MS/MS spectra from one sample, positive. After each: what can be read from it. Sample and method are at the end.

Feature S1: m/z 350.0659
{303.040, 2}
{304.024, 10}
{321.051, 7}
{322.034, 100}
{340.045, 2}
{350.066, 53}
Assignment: No annotation. It comes off at 3785 s.

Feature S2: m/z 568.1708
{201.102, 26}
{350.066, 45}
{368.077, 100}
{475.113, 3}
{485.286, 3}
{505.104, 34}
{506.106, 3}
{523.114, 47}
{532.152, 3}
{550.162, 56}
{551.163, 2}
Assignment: Unassigned. It comes off at 3787 s.

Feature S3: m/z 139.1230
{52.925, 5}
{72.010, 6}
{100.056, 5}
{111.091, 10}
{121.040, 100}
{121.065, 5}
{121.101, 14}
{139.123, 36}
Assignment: Low-mass fragments fit 111.091 C6H11N2+. It comes off at 3788 s.

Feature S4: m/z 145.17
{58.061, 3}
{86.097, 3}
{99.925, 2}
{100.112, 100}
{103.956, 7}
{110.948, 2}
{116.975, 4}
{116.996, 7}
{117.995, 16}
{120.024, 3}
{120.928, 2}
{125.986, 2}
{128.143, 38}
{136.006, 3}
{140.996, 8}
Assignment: Low-mass fragments fit 128.143 C8H18N+, 100.112 C6H14N+. It comes off at 3792 s.

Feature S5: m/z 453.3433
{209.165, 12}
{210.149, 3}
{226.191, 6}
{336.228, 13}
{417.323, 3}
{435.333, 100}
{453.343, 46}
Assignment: Not annotated. It comes off at 3795 s.

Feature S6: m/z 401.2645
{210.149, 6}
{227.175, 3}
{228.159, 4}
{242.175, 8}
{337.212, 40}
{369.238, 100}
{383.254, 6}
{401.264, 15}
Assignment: No confident match or formula. It comes off at 3796 s.

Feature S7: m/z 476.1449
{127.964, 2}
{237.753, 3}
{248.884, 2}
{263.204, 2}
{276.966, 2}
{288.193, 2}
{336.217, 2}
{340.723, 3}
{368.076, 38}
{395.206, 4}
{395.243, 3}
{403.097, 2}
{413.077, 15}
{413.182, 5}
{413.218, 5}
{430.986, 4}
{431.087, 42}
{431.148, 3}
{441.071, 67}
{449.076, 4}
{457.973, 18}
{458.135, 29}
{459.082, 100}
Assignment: No annotation. It comes off at 3800 s.

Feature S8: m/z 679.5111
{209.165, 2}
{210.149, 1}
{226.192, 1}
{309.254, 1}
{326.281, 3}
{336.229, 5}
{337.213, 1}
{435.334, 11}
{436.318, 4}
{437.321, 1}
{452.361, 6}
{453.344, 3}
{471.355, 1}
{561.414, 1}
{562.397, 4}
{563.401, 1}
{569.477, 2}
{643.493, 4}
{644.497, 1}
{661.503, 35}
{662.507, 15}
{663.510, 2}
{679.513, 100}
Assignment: Unassigned. It comes off at 3802 s.

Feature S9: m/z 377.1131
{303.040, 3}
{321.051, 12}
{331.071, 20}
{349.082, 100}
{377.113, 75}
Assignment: Unknown. It comes off at 3806 s.

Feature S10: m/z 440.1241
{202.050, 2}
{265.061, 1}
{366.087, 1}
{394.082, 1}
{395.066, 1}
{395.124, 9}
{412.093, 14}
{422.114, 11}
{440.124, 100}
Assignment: Not annotated. It comes off at 3809 s.

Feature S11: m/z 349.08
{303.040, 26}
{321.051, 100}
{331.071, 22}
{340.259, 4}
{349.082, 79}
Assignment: Not annotated. It comes off at 3810 s.

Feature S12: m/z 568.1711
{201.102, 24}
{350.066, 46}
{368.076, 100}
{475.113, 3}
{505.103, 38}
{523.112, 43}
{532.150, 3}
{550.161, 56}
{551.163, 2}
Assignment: Unknown. It comes off at 3825 s.

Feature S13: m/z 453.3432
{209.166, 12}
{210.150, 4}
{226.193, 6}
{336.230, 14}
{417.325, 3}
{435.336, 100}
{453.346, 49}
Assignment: No annotation. It comes off at 3827 s.

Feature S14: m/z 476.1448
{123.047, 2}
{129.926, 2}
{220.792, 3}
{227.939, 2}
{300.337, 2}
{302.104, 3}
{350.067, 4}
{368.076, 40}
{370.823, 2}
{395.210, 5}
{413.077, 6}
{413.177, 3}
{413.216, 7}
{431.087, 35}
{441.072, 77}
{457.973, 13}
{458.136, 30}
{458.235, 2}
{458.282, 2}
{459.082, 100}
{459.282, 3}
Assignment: No confident match or formula. It comes off at 3833 s.

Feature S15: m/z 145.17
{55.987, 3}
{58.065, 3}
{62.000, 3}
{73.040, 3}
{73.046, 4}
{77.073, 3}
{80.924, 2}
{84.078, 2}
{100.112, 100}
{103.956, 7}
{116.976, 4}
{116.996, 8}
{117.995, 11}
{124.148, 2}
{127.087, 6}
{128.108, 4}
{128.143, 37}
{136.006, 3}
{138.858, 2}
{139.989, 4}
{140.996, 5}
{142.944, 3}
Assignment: Low-mass fragments fit 128.143 C8H18N+, 100.112 C6H14N+. It comes off at 3835 s.

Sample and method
Source given for the study: environmental samples
Acquired on: LTQ Orbitrap Velos Pro
Sample metadata: treatment: DBNPA biocide; setting: Alex Branch stream; time: day 14; material: stream water; microcosm type: abiotic; health: hydraulic fracturing impacted
Study: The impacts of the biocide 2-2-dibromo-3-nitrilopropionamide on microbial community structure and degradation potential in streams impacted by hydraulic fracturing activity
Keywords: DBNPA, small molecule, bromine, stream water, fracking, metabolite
